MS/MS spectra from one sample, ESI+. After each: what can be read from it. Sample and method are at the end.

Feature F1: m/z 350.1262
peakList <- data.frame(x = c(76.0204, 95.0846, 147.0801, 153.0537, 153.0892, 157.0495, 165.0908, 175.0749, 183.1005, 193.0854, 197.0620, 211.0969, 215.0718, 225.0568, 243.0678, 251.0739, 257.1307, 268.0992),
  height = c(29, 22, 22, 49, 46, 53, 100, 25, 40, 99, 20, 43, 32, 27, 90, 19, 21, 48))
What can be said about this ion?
Fragments with one fitting formula: 95.0846 C7H11+. No confident formula. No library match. Elutes at 3.0 min.

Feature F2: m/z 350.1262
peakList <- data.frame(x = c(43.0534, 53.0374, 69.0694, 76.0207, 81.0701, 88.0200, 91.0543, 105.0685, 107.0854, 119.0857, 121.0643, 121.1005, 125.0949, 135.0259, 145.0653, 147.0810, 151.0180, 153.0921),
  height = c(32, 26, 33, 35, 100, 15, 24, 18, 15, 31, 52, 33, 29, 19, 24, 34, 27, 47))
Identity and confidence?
Fragments with one fitting formula: 121.1005 C9H13+, 119.0857 C9H11+, 107.0854 C8H11+, 91.0543 C7H7+, 81.0701 C6H9+, 69.0694 C5H9+, 43.0534 C3H7+. Commonly read as 91.0543 (benzyl or tropylium), though other structures fit. No confident formula. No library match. Elutes at 3.0 min.

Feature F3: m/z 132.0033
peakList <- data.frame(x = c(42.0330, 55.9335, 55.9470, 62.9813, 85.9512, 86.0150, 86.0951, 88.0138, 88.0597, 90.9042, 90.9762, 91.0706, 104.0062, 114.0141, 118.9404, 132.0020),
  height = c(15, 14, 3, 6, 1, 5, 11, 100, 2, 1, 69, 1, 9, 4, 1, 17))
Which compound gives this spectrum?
Likely salt cluster ion: C3H4NO2Na2+. A better scan would help confirm this. Confidence 0.95. Elutes at 3.0 min.

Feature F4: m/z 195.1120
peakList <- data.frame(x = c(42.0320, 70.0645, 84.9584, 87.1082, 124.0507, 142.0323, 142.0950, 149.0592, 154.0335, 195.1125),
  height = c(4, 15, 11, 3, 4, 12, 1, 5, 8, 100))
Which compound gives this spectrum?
The ion is C10H15N2O2+. A better scan would help confirm this. Elutes at 3.1 min.

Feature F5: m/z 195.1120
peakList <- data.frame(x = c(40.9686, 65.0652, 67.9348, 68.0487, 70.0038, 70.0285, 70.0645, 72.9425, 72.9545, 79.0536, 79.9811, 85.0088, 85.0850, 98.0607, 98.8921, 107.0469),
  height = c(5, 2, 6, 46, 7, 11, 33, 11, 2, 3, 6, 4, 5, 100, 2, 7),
  label = c(NA, NA, NA, "C4H6N+ (C6H9NO2 lost)", NA, "C3H4NO+ (C7H11NO lost)", "C4H8N+ (C6H7NO2 lost)", NA, NA, NA, NA, NA, NA, "C5H8NO+ (C5H7NO lost)", NA, NA))
What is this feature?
Best ion formula, uncertain: C10H15N2O2+. Confidence 0.86. Elutes at 3.1 min.

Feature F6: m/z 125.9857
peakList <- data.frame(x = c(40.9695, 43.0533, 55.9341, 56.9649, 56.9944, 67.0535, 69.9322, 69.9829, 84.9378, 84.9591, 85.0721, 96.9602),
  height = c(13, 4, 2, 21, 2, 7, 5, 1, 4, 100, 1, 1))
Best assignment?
Likely inorganic or metal-containing ion. Confidence 0.80. Elutes at 3.1 min.

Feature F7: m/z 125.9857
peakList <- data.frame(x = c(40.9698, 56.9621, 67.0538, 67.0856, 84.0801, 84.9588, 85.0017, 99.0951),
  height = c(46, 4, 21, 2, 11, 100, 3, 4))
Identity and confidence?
Likely inorganic or metal-containing ion. Confidence 0.80. Elutes at 3.1 min.

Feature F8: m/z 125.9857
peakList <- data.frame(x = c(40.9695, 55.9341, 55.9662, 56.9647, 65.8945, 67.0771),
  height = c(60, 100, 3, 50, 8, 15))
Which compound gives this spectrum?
Likely inorganic or metal-containing ion. Confidence 0.80. Elutes at 3.1 min.

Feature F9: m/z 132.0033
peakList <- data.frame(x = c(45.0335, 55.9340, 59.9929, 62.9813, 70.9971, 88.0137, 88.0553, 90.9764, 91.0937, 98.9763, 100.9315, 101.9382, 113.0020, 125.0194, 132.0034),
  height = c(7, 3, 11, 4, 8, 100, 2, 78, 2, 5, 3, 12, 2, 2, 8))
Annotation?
Likely salt cluster ion: C3H4NO2Na2+. A better scan would help confirm this. Confidence 0.95. Elutes at 3.1 min.

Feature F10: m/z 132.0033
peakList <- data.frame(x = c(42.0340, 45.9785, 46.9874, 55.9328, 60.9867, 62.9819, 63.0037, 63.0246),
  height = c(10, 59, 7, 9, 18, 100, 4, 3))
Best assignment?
Likely inorganic or metal-containing ion. Confidence 0.80. Elutes at 3.1 min.

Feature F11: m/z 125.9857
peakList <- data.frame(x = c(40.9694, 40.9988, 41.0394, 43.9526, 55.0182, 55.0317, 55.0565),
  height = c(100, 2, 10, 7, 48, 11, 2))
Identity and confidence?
Likely inorganic or metal-containing ion. A better scan would help confirm this. Confidence 0.78. Elutes at 3.1 min.

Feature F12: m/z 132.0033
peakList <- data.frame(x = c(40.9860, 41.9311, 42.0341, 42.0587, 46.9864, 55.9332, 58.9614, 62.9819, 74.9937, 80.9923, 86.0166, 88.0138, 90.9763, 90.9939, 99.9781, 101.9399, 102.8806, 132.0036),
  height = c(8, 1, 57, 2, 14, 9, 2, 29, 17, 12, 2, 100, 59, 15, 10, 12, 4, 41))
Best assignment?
Likely inorganic or metal-containing ion. A better scan would help confirm this. Confidence 0.78. Elutes at 3.1 min.

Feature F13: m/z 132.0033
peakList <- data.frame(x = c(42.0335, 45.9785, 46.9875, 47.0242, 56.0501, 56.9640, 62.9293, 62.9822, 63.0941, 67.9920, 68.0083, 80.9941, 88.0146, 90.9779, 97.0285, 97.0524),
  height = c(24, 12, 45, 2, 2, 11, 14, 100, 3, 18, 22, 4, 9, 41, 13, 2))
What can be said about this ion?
Likely inorganic or metal-containing ion. Confidence 0.80. Elutes at 3.1 min.

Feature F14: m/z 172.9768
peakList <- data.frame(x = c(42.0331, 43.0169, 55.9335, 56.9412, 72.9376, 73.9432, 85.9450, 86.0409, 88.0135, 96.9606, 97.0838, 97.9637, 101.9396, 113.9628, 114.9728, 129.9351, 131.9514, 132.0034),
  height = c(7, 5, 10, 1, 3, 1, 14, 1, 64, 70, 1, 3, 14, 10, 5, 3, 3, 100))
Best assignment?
Likely inorganic or metal-containing ion. Confidence 0.80. Elutes at 3.1 min.

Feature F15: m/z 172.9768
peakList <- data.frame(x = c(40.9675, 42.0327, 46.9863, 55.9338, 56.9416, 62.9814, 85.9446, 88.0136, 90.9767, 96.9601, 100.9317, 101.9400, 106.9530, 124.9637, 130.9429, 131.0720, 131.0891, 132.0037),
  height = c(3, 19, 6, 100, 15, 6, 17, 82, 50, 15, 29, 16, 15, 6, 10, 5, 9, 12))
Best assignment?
Likely inorganic or metal-containing ion. Confidence 0.80. Elutes at 3.1 min.

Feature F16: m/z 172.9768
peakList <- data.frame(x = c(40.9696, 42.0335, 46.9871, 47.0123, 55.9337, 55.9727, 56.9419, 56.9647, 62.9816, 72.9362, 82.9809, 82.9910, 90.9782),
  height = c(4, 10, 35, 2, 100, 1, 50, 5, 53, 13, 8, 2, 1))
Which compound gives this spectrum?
Likely inorganic or metal-containing ion. Confidence 0.80. Elutes at 3.1 min.

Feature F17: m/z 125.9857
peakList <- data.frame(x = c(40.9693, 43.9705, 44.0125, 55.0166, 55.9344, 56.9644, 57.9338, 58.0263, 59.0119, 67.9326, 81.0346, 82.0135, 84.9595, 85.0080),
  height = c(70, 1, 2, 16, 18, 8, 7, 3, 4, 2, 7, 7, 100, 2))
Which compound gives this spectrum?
Likely inorganic or metal-containing ion. Confidence 0.80. Elutes at 3.1 min.

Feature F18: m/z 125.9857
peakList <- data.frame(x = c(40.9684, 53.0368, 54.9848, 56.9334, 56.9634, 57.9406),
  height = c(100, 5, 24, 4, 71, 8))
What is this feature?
Likely inorganic or metal-containing ion. Confidence 0.80. Elutes at 3.1 min.

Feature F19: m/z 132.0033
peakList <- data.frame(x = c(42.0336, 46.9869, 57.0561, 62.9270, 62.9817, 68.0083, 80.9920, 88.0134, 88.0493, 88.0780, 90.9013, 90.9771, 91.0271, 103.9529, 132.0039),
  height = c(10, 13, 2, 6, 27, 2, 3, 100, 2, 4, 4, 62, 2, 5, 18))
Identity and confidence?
Likely salt cluster ion: C3H4NO2Na2+. A better scan would help confirm this. Confidence 0.95. Elutes at 3.1 min.

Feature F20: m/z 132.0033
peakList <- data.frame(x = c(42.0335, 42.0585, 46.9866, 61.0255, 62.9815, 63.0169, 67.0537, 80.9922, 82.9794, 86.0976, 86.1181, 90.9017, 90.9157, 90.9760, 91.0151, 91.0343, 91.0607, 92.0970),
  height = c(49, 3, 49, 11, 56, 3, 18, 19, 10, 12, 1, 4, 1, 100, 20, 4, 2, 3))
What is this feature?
Likely inorganic or metal-containing ion. Confidence 0.80. Elutes at 3.1 min.

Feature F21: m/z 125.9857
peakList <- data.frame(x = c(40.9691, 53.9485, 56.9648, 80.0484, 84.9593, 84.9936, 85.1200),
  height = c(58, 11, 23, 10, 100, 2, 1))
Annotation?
Likely inorganic or metal-containing ion. Confidence 0.80. Elutes at 3.1 min.

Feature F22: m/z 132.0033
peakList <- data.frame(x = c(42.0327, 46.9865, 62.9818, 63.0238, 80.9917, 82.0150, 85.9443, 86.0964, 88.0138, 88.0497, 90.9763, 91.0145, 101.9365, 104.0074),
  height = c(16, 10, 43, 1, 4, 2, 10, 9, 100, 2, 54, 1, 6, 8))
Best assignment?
Likely salt cluster ion: C3H4NO2Na2+. A better scan would help confirm this. Confidence 0.95. Elutes at 3.2 min.

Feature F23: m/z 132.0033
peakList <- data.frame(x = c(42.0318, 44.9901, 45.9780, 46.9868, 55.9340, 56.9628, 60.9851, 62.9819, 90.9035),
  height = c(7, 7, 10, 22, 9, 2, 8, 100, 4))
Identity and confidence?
Likely inorganic or metal-containing ion. Confidence 0.80. Elutes at 3.2 min.

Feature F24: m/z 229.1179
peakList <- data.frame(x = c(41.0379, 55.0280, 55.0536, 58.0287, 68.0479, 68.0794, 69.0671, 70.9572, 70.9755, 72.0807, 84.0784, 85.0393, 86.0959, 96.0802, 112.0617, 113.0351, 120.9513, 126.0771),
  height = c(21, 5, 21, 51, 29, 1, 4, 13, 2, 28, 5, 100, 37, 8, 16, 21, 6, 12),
  label = c("C3H5+ (C7H12N2O4 lost)", "C2H3N2+ (C8H14O4 lost)", "C4H7+ (C6H10N2O4 lost)", "C2H4NO+ (C8H13NO3 lost)", NA, NA, NA, NA, NA, "C4H10N+ (C6H7NO4 lost)", NA, "C3H5N2O+ (C7H12O3 lost)", "C5H12N+ (C5H5NO4 lost)", "C6H10N+ (C4H7NO4 lost)", NA, "C4H5N2O2+ (C6H12O2 lost)", NA, NA))
Annotation?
Best ion formula, uncertain: C10H17N2O4+. Confidence 0.76. Elutes at 3.2 min.

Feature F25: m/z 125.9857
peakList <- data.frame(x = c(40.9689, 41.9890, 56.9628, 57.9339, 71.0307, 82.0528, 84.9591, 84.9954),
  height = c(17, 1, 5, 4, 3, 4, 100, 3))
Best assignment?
Likely inorganic or metal-containing ion. Confidence 0.80. Elutes at 3.2 min.

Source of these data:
Organism: Aspergillus section Flavi
MS platform: Agilent Quadrupole Time-of-Flight LC/MS
Run details: time: 7 days; medium: Czapek yeast agar (CYA); material: agar culture plugs; extract: isopropanol:ethyl acetate (1:3) with 1% formic acid
Project: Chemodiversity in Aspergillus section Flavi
